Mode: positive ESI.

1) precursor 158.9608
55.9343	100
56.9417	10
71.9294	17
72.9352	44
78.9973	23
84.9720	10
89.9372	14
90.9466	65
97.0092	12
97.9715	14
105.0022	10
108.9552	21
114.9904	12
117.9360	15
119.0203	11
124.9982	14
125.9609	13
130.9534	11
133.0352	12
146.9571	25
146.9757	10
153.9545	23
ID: Likely inorganic or metal-containing ion. Eluted at 1.0 min.

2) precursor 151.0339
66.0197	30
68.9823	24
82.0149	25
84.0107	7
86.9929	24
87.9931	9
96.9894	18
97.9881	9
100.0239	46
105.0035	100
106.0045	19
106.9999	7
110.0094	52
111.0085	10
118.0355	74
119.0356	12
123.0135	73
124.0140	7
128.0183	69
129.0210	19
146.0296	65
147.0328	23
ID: Likely magnesium adduct ion: MgC5H7N2O2+. Eluted at 1.1 min.

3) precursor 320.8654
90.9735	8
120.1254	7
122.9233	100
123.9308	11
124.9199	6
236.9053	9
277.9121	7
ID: Likely inorganic or metal-containing ion. Eluted at 1.1 min.

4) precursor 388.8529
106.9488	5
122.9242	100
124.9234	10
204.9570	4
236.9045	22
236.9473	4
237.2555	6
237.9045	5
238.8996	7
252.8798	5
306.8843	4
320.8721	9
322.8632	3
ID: Likely inorganic or metal-containing ion. Eluted at 1.1 min.

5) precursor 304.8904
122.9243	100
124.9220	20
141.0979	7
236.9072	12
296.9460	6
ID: Likely inorganic or metal-containing ion. This scan alone may not settle the call. Eluted at 1.1 min.

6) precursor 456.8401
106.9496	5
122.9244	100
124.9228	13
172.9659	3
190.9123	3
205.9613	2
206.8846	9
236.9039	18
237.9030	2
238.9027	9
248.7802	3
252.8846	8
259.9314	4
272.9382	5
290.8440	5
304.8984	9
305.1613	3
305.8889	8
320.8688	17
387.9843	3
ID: Likely inorganic or metal-containing ion. Eluted at 1.2 min.

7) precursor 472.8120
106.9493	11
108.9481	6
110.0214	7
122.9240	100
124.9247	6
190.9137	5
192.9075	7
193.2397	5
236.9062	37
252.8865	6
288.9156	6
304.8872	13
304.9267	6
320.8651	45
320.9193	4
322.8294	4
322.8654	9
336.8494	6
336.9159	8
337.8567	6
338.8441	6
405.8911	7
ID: Likely inorganic or metal-containing ion. Eluted at 1.2 min.

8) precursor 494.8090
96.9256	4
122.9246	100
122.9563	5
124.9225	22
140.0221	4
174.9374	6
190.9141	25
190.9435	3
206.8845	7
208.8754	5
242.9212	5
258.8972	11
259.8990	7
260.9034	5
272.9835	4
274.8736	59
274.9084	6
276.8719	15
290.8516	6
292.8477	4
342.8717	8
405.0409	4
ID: Likely inorganic or metal-containing ion. Eluted at 1.2 min.

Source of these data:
Organism: Nepenthes x ventrata
Mass spectrometer: Bruker Daltonics maXis series
Preparation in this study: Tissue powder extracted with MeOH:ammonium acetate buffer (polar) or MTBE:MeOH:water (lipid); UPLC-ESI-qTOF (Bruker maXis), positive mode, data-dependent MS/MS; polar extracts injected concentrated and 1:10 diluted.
Material: leaf blade
Time: 72 h
Treatment: untreated (no prey)
Method: concentrated injection, positive mode
Extract: polar (methanol buffer)
Title: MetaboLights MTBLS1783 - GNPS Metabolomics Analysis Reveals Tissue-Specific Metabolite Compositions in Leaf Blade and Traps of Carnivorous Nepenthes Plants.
